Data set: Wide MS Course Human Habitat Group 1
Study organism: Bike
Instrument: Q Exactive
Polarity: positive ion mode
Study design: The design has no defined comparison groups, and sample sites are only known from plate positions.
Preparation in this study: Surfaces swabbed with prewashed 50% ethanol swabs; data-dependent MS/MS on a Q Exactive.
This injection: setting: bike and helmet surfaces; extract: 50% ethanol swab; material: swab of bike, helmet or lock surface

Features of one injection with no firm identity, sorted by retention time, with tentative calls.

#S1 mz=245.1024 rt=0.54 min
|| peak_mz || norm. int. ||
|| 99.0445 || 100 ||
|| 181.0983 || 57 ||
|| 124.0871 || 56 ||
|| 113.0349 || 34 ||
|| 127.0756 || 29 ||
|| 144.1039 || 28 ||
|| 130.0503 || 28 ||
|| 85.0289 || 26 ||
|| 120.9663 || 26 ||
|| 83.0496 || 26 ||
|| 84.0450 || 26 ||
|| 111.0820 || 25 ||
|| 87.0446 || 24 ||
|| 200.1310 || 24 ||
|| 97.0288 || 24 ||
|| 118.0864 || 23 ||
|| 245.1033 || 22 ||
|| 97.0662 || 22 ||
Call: Losses from the precursor: C6H10O4 to 99.0445, C6H10O5 to 83.0496. Low-mass fragments fit 127.0756 C7H11O2+, 124.0871 C6H10N3+, 113.0349 C4H5N2O2+, 99.0445 C5H7O2+, 97.0288 C5H5O2+, 87.0446 C4H7O2+, 85.0289 C4H5O2+, 84.0450 C4H6NO+, 83.0496 C5H7O+. No confident formula. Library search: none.

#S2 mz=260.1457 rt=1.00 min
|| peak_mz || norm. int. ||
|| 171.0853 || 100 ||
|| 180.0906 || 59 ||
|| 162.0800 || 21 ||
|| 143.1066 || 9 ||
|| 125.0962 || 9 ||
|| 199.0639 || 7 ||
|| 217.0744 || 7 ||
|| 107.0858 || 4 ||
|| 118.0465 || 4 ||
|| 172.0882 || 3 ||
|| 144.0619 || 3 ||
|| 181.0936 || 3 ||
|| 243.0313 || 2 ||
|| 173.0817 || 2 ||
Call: No confident formula. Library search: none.

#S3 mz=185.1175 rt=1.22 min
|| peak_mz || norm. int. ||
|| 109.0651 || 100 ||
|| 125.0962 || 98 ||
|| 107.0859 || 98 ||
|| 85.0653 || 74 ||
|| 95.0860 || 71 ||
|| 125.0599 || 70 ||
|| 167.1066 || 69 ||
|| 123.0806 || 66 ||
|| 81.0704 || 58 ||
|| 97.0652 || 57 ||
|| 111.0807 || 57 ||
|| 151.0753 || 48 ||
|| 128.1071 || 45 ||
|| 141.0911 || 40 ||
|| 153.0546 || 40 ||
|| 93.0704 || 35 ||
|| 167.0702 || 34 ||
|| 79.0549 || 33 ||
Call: Ion C10H17O3+, likely [M+H]+ of C10H16O3; structure open. (p = 0.89).
Structure candidates for C10H16O3 [M+H]+, most likely first: 3-isopropenyl-6-oxoheptanoic acid, C=C(C)C(CCC(C)=O)CC(=O)O: 0.14; other: 0.86
Peak assignments: 167.1066 C10H15O2+ (H2O lost); 151.0753 C9H11O2+ (CH6O lost); 141.0911 C8H13O2+ (C2H4O lost); 125.0599 C7H9O2+ (C3H8O lost); 111.0807 C7H11O+ (C3H6O2 lost); 109.0651 C7H9O+ (C3H8O2 lost); 107.0859 C8H11+ (C2H6O3 lost); 97.0652 C6H9O+ (C4H8O2 lost); 95.0860 C7H11+ (C3H6O3 lost); 93.0704 C7H9+ (C3H8O3 lost); 85.0653 C5H9O+; 81.0704 C6H9+; 79.0549 C6H7+

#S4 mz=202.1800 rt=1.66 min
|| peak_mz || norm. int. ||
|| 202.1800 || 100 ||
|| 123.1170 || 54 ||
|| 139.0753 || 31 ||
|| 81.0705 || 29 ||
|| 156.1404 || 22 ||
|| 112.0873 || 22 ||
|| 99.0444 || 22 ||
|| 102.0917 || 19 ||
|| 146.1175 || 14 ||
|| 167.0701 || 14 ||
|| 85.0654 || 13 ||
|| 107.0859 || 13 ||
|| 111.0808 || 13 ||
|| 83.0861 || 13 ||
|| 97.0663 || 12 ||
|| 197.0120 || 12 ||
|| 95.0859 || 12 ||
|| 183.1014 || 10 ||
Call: Composition C11H24NO2+; not identified further.

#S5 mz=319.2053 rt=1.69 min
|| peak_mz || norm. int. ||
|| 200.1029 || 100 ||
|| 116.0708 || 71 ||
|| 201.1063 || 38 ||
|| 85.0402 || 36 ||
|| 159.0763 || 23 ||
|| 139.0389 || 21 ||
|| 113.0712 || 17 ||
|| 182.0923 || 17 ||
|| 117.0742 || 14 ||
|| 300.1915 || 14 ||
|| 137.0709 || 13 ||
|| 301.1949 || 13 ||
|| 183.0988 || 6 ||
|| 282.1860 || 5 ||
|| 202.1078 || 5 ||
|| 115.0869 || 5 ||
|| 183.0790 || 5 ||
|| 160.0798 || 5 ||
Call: Losses from the precursor: H2O to 301.1949. Low-mass fragments fit 159.0763 C6H11N2O3+, 116.0708 C5H10NO2+, 113.0712 C5H9N2O+, 85.0402 C3H5N2O+. No confident formula. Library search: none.

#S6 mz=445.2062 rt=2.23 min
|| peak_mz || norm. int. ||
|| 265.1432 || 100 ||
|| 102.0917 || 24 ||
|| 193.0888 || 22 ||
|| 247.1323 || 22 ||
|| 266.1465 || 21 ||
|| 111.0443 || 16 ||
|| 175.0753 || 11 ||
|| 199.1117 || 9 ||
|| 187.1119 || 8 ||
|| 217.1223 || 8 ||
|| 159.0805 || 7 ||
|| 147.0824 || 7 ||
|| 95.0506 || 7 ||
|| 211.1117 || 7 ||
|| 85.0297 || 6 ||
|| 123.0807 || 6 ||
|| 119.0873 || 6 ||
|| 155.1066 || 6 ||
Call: [M+H]+ of C21H32O10; probably dihydrophaseic acid 4-O-glucoside, CC(C=CC1(O)C2(C)COC1(C)CC(OC1OC(CO)C(O)C(O)C1O)C2)=CC(=O)O or a near isomer. (p = 0.72).
Structure candidates for C21H32O10 [M+H]+, most likely first: dihydrophaseic acid 4-O-glucoside, CC(C=CC1(O)C2(C)COC1(C)CC(OC1OC(CO)C(O)C(O)C1O)C2)=CC(=O)O: 0.72; other: 0.28
Peak assignments: 265.1432 C15H21O4+; 247.1323 C15H19O3+; 217.1223 C14H17O2+; 211.1117 C15H15O+; 199.1117 C14H15O+; 187.1119 C13H15O+; 175.0753 C11H11O2+; 159.0805 C11H11O+; 155.1066 C9H15O2+; 111.0443 C6H7O2+

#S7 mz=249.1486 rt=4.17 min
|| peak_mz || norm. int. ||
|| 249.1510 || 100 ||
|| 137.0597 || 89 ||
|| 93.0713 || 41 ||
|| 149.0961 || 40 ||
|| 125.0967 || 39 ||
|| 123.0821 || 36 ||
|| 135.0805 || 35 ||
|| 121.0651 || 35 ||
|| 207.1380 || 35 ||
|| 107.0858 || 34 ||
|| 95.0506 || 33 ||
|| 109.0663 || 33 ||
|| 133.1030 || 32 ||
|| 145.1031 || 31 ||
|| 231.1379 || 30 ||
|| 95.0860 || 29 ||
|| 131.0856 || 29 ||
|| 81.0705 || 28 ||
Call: Losses from the precursor: H2O to 231.1379, C2H2O to 207.1380. Low-mass fragments fit 131.0856 C10H11+, 121.0651 C8H9O+, 107.0858 C8H11+, 95.0860 C7H11+, 81.0705 C6H9+. No confident formula. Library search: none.

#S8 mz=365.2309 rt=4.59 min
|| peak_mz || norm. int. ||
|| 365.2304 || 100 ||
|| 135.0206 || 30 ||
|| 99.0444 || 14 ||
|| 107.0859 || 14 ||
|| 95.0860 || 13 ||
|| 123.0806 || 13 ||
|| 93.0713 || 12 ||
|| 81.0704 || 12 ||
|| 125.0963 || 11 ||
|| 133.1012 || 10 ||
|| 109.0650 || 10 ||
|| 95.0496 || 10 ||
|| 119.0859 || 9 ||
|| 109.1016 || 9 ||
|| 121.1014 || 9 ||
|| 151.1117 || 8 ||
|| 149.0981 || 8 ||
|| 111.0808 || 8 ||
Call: Best ion formula, uncertain: C21H33O5+. (p = 0.81).
Peak assignments: 365.2304 C21H33O5+ (precursor); 151.1117 C10H15O+; 119.0859 C9H11+; 111.0808 C7H11O+; 109.1016 C8H13+; 109.0650 C7H9O+; 107.0859 C8H11+; 99.0444 C5H7O2+; 95.0860 C7H11+; 95.0496 C6H7O+; 81.0704 C6H9+

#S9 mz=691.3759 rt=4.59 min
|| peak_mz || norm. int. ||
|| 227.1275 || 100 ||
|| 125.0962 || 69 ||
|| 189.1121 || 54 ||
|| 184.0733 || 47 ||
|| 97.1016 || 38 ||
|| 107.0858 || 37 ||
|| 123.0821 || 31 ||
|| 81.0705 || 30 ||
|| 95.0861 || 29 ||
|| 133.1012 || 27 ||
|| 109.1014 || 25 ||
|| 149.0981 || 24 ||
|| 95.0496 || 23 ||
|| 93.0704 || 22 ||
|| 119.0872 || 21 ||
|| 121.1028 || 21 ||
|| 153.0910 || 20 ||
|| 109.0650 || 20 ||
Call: Low-mass fragments fit 109.1014 C8H13+, 109.0650 C7H9O+, 107.0858 C8H11+, 97.1016 C7H13+, 95.0861 C7H11+, 95.0496 C6H7O+, 93.0704 C7H9+, 81.0705 C6H9+. No confident formula. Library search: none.

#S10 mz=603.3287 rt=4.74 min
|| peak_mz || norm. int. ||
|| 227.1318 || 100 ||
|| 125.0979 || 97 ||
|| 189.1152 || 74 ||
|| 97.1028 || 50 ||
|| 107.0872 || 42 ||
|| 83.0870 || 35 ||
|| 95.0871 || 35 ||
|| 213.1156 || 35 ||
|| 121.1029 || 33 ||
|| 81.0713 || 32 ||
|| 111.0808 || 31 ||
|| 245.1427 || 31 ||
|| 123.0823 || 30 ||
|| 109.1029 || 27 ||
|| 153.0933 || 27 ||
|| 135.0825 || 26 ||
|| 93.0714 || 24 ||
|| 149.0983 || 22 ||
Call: Low-mass fragments fit 111.0808 C7H11O+. No confident formula. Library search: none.

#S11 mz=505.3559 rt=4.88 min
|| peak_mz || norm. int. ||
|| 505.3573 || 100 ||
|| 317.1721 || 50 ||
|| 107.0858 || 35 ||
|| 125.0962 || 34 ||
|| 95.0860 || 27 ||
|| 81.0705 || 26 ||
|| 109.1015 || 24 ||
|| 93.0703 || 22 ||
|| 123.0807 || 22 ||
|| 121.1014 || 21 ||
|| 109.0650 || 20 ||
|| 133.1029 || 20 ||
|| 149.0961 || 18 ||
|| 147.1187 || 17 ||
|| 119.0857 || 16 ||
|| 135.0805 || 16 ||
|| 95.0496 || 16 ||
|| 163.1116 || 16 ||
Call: Low-mass fragments fit 163.1116 C11H15O+, 119.0857 C9H11+, 109.1015 C8H13+, 109.0650 C7H9O+, 107.0858 C8H11+, 95.0860 C7H11+, 95.0496 C6H7O+, 93.0703 C7H9+, 81.0705 C6H9+. No confident formula. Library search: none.

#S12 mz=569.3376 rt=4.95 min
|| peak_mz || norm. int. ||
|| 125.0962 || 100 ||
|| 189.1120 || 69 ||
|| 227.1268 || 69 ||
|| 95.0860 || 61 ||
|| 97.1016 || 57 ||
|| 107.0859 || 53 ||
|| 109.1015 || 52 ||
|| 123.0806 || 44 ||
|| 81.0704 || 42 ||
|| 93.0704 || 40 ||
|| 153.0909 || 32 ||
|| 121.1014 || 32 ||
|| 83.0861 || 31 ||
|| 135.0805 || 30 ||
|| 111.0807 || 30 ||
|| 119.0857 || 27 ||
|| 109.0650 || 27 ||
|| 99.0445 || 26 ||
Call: Low-mass fragments fit 119.0857 C9H11+, 111.0807 C7H11O+, 109.1015 C8H13+, 109.0650 C7H9O+, 107.0859 C8H11+, 99.0445 C5H7O2+, 97.1016 C7H13+, 95.0860 C7H11+, 93.0704 C7H9+, 83.0861 C6H11+, 81.0704 C6H9+. No confident formula. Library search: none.

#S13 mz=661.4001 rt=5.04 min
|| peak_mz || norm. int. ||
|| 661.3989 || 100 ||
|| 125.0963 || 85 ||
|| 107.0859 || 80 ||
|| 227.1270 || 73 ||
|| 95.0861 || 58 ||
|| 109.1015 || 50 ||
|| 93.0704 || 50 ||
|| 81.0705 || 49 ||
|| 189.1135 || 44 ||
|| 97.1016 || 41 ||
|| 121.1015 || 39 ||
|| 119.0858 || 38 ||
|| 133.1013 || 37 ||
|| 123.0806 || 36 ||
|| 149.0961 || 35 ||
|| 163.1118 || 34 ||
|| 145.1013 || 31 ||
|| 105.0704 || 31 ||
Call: Candidate ion formulas, none certain: C30H61O15+ 0.56. The first would be C30H60O15 as [M+H]+. If C30H61O15+: peaks explained: 227.1270 C12H19O4+, 163.1118 C11H15O+, 145.1013 C11H13+, 119.0858 C9H11+, 109.1015 C8H13+, 107.0859 C8H11+, 105.0704 C8H9+, 97.1016 C7H13+, 95.0861 C7H11+, 93.0704 C7H9+, 81.0705 C6H9+. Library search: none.

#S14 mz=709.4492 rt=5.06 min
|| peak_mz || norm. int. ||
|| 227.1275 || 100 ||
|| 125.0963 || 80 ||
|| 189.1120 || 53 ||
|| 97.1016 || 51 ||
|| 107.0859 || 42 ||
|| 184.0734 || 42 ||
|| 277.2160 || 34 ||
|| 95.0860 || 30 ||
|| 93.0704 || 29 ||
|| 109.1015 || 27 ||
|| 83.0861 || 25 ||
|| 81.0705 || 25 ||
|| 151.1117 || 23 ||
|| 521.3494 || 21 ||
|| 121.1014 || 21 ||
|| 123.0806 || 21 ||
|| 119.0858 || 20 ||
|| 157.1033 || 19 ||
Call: Low-mass fragments fit 151.1117 C10H15O+, 119.0858 C9H11+, 109.1015 C8H13+, 107.0859 C8H11+, 97.1016 C7H13+, 95.0860 C7H11+, 93.0704 C7H9+, 83.0861 C6H11+, 81.0705 C6H9+. Candidate ion formulas, none certain: C39H65O11+ 0.11. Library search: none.

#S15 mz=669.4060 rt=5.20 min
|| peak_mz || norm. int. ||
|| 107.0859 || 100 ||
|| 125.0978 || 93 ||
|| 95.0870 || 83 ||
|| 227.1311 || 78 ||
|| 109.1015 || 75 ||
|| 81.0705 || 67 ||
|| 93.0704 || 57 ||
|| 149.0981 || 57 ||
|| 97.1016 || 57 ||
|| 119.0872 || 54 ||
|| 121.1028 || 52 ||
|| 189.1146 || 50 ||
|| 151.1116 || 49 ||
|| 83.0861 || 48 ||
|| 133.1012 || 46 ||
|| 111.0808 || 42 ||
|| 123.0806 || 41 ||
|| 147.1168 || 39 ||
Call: Low-mass fragments fit 151.1116 C10H15O+, 147.1168 C11H15+, 111.0808 C7H11O+, 109.1015 C8H13+, 107.0859 C8H11+, 97.1016 C7H13+, 93.0704 C7H9+, 83.0861 C6H11+, 81.0705 C6H9+. No confident formula. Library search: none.

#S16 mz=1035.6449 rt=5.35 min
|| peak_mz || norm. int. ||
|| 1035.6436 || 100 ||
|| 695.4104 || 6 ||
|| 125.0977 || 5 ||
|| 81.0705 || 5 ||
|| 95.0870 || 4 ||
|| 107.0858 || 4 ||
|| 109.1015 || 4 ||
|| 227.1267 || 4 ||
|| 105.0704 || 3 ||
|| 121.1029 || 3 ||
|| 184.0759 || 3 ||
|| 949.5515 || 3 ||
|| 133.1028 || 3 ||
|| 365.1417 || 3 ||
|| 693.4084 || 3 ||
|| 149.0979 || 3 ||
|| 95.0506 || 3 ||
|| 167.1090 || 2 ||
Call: Low-mass fragments fit 109.1015 C8H13+, 107.0858 C8H11+, 105.0704 C8H9+, 81.0705 C6H9+. No confident formula. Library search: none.

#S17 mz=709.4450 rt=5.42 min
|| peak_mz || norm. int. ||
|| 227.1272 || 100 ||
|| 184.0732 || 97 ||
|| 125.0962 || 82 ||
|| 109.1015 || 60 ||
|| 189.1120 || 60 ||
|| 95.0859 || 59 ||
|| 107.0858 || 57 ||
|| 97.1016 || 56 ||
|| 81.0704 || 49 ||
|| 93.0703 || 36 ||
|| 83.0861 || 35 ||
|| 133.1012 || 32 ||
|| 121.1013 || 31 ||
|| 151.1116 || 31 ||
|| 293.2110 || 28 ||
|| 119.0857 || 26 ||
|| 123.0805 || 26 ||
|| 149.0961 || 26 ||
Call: Low-mass fragments fit 151.1116 C10H15O+, 119.0857 C9H11+, 109.1015 C8H13+, 107.0858 C8H11+, 97.1016 C7H13+, 95.0859 C7H11+, 93.0703 C7H9+, 83.0861 C6H11+, 81.0704 C6H9+. Candidate ion formulas, none certain: C46H61O6+ 0.35. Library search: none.

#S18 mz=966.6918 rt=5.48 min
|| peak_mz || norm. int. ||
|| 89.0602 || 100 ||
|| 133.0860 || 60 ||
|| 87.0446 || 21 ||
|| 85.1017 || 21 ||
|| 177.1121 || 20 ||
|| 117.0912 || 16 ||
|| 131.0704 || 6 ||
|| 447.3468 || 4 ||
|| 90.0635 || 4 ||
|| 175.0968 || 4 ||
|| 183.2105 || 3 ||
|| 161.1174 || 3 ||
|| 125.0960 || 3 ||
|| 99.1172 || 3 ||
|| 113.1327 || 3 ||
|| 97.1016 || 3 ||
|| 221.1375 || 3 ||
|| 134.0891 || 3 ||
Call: Tentatively CCCCCCCCCCCCCOCCOCCOCCOCCOCCOCCOCCOCCOCCOCCOCCOCCOCCOCCOCCOCCOCCO or a related isomer (C47H96O18, [M+NH4]+). (p = 0.51).
Structure candidates for C47H96O18 [M+NH4]+, most likely first: CCCCCCCCCCCCCOCCOCCOCCOCCOCCOCCOCCOCCOCCOCCOCCOCCOCCOCCOCCOCCOCCO: 0.30; CC(C)CCCCCCCCCCOCCOCCOCCOCCOCCOCCOCCOCCOCCOCCOCCOCCOCCOCCOCCOCCOCCO: 0.11; other: 0.59
Peak assignments: 447.3468 C28H47O4+; 177.1121 C8H17O4+; 175.0968 C8H15O4+; 131.0704 C6H11O3+; 117.0912 C6H13O2+; 89.0602 C4H9O2+; 87.0446 C4H7O2+; 85.1017 C6H13+

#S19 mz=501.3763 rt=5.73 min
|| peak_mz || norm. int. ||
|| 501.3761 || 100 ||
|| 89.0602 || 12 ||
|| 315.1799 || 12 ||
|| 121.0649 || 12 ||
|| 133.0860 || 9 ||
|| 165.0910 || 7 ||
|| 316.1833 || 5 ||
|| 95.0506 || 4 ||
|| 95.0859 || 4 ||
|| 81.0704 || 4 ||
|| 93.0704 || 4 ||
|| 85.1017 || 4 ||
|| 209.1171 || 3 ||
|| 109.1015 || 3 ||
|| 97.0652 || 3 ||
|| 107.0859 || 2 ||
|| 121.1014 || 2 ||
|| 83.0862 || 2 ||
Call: Ion C26H54NaO7+, likely [M+Na]+ of C26H54O7; structure open. Another ion of the same compound would help confirm this. (p = 0.74).
Peak assignments: 501.3761 C26H54NaO7+ (precursor); 209.1171 C12H17O3+; 165.0910 C10H13O2+; 121.0649 C8H9O+; 109.1015 C8H13+; 107.0859 C8H11+; 97.0652 C6H9O+; 95.0859 C7H11+; 93.0704 C7H9+; 85.1017 C6H13+; 83.0862 C6H11+; 81.0704 C6H9+

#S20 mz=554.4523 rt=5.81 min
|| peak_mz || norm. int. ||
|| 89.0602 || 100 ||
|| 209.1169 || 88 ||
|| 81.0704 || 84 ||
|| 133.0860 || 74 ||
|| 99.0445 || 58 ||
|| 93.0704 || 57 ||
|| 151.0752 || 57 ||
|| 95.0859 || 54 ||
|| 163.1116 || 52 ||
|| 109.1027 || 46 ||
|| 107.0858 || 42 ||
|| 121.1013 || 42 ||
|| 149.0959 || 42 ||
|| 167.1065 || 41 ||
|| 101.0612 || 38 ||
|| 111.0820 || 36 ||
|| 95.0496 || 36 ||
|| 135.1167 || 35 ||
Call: Low-mass fragments fit 135.1167 C10H15+, 107.0858 C8H11+, 99.0445 C5H7O2+, 95.0859 C7H11+, 95.0496 C6H7O+, 93.0704 C7H9+, 89.0602 C4H9O2+, 81.0704 C6H9+. No confident formula. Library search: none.

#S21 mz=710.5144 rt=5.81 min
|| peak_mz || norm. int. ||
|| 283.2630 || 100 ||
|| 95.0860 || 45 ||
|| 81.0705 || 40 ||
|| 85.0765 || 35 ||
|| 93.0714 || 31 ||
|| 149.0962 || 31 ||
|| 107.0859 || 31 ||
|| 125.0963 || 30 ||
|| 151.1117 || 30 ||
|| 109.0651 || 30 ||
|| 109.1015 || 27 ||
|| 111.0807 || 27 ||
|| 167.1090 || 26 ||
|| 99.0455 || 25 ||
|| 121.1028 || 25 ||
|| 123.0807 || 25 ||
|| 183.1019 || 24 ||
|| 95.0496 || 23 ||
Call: Low-mass fragments fit 151.1117 C10H15O+, 111.0807 C7H11O+, 109.1015 C8H13+, 109.0651 C7H9O+, 107.0859 C8H11+, 95.0860 C7H11+, 95.0496 C6H7O+, 85.0765 C4H9N2+, 81.0705 C6H9+. No confident formula. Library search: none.

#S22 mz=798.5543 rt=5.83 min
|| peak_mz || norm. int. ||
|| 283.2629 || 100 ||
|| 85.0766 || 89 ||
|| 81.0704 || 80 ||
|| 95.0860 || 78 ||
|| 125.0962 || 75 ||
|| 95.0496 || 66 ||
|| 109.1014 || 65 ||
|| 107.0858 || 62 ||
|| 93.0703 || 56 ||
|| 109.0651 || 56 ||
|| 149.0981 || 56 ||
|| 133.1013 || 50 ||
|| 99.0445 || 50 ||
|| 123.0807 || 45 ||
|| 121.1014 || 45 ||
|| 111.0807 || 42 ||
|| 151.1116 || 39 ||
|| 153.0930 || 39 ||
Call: Best ion formula, uncertain: C38H81NNaO14+. Another ion of the same compound would help confirm this. (p = 0.57).
Peak assignments: 283.2629 C18H35O2+; 151.1116 C10H15O+; 111.0807 C7H11O+; 109.1014 C8H13+; 109.0651 C7H9O+; 107.0858 C8H11+; 99.0445 C5H7O2+; 95.0860 C7H11+; 95.0496 C6H7O+; 93.0703 C7H9+; 81.0704 C6H9+

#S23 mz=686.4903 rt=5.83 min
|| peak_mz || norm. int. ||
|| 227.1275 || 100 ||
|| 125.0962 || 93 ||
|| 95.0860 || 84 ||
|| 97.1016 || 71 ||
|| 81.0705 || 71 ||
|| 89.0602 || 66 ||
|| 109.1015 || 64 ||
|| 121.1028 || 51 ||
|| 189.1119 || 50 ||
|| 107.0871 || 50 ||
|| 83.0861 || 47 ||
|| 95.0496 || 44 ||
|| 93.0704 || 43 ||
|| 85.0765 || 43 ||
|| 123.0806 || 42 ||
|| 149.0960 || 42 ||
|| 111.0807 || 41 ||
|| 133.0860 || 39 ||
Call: Low-mass fragments fit 111.0807 C7H11O+, 109.1015 C8H13+, 97.1016 C7H13+, 95.0860 C7H11+, 95.0496 C6H7O+, 93.0704 C7H9+, 89.0602 C4H9O2+, 85.0765 C4H9N2+, 83.0861 C6H11+, 81.0705 C6H9+. No confident formula. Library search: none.

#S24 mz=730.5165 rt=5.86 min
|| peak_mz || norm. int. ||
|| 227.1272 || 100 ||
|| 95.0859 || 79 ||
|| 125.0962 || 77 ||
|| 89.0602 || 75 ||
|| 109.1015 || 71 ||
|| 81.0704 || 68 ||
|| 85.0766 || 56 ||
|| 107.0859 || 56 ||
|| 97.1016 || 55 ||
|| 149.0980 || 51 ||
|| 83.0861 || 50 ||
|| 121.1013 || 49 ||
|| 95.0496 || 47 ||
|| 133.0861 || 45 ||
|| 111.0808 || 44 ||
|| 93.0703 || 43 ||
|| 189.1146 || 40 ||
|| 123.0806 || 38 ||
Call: Low-mass fragments fit 111.0808 C7H11O+, 109.1015 C8H13+, 107.0859 C8H11+, 97.1016 C7H13+, 95.0859 C7H11+, 95.0496 C6H7O+, 93.0703 C7H9+, 89.0602 C4H9O2+, 85.0766 C4H9N2+, 83.0861 C6H11+, 81.0704 C6H9+. No confident formula. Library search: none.

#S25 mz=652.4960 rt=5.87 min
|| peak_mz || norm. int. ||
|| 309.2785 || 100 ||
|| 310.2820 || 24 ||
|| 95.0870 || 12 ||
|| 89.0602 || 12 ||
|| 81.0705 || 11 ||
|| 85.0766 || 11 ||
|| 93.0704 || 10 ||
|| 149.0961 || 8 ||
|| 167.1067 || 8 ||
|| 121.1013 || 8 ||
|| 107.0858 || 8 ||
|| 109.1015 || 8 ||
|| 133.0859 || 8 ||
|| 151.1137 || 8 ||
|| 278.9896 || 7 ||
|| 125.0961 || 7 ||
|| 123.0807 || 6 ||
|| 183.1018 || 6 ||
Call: Tentatively CCCCCCCCC=CCCCCCCCC(=O)OCCOCCOCCOCCOCCOCCOCCOCCO or a related isomer (C34H66O10, [M+NH4]+). (p = 0.58).
Peak assignments: 309.2785 C20H37O2+; 183.1018 C10H15O3+; 167.1067 C10H15O2+; 109.1015 C8H13+; 107.0858 C8H11+; 93.0704 C7H9+; 81.0705 C6H9+
